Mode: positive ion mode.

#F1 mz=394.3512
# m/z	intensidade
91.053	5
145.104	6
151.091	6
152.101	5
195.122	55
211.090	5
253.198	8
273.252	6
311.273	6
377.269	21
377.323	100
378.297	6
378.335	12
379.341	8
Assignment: Ion C21H48NO5+, likely [M+NH4]+ of C21H44O5; structure open. A better scan would help confirm this. Estimated probability 0.91. RT = 6.9 min.
Peaks:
  m/z 91.053 C7H7+
  m/z 195.122 C8H19O5+ (loss of C13H29N)
  m/z 377.323 C21H45O5+ (loss of NH3)
Chance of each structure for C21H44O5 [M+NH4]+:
  2-[2-[2-(2-tridecoxyethoxy)ethoxy]ethoxy]ethanol, CCCCCCCCCCCCCOCCOCCOCCOCCO, p=21%
  2-[2-[2-[2-(11-methyldodecoxy)ethoxy]ethoxy]ethoxy]ethanol, CC(C)CCCCCCCCCCOCCOCCOCCOCCO, p=9%
  CCCCCCCCCC(C)CCOCCOCCOCCOCCO (in silico), p=3%
  other, p=67%

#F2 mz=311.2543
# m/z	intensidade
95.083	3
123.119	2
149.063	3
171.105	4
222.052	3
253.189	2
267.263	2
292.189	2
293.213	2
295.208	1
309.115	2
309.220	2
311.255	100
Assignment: The ion is C17H36NaO3+. This ion alone may not settle the call. RT = 6.9 min

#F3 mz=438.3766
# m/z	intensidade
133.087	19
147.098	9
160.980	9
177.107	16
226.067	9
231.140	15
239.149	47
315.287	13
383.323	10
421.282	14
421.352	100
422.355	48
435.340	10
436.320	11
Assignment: Ion C23H52NO6+, likely [M+NH4]+ of C23H48O6; structure open. A better scan would help confirm this. Estimated probability 0.72. RT = 6.9 min.
Peaks:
  m/z 239.149 C10H23O6+ (loss of C13H29N)
  m/z 421.352 C23H49O6+ (loss of NH3)
Chance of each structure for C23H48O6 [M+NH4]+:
  2-[2-[2-[2-(2-tridecoxyethoxy)ethoxy]ethoxy]ethoxy]ethanol, CCCCCCCCCCCCCOCCOCCOCCOCCOCCO, p=10%
  CC(C)CCCCCCCCCCOCCOCCOCCOCCOCCO, p=3%
  other, p=87%

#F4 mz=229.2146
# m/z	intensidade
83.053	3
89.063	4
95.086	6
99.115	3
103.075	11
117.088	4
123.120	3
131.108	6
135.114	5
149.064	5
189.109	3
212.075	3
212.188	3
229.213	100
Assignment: Ion C14H29O2+, likely [M+H]+ of C14H28O2; structure open. RT = 6.9 min

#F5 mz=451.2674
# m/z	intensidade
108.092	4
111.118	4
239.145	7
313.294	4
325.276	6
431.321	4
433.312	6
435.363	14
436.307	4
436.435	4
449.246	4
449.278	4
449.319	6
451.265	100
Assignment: Tentative composition C23H40NaO7+. This ion alone may not settle the call. RT = 7.1 min

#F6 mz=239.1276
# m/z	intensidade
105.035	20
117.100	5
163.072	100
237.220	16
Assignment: The ion is C13H19O4+. A better scan would help confirm this. Some main peaks are unassigned, so the spectrum may be mixed. RT = 7.2 min

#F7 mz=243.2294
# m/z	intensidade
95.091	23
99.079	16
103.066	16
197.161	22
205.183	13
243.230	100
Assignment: Tentative composition C15H31O2+. A better scan would help confirm this. RT = 7.3 min

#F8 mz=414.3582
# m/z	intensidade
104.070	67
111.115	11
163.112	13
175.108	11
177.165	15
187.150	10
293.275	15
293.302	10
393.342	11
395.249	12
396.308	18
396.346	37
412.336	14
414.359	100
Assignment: Tentative composition C24H48NO4+. RT = 7.4 min

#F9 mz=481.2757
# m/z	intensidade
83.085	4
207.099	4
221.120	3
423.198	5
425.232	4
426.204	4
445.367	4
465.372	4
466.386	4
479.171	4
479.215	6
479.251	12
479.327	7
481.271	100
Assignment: The ion is C24H42NaO8+. This ion alone may not settle the call. RT = 7.5 min

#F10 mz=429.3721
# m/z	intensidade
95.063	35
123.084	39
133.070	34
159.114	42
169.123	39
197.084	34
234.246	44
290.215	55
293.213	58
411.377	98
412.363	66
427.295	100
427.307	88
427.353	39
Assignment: Tentative composition C29H49O2+. A better scan would help confirm this. Some main peaks are unassigned, so the spectrum may be mixed. RT = 7.5 min

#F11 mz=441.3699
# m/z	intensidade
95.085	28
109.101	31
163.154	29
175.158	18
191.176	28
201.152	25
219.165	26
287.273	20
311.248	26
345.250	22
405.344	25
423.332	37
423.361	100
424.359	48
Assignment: The ion is C30H49O2+. A better scan would help confirm this. Some main peaks are unassigned, so the spectrum may be mixed. RT = 7.5 min

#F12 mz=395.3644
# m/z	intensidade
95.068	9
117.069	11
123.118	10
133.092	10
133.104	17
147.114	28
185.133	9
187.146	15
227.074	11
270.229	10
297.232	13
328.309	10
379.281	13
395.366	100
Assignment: Low-mass fragments fit 123.118 C9H15+. RT = 7.5 min

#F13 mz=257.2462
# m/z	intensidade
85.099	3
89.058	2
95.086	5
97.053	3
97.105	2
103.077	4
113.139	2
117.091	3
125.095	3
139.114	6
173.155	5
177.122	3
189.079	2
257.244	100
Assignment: Tentative composition C16H33O2+. RT = 7.6 min

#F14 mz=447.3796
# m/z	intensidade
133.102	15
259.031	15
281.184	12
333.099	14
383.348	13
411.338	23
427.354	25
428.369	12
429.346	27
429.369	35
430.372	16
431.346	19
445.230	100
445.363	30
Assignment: Tentative composition C29H51O3+. A better scan would help confirm this. Some main peaks are unassigned, so the spectrum may be mixed. RT = 7.6 min

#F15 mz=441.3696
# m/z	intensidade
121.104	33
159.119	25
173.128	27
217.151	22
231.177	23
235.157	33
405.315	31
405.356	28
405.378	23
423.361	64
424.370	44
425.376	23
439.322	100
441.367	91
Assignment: Tentative composition C30H49O2+. Some main peaks are unassigned, so the spectrum may be mixed. RT = 7.6 min

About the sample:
Source given for the study: environmental samples
Acquired on: maXis
Treatment: cadaver decomposition
Material: soil swab near human cadaver
Method: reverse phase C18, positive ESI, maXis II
Setting: temperate forest facility
Data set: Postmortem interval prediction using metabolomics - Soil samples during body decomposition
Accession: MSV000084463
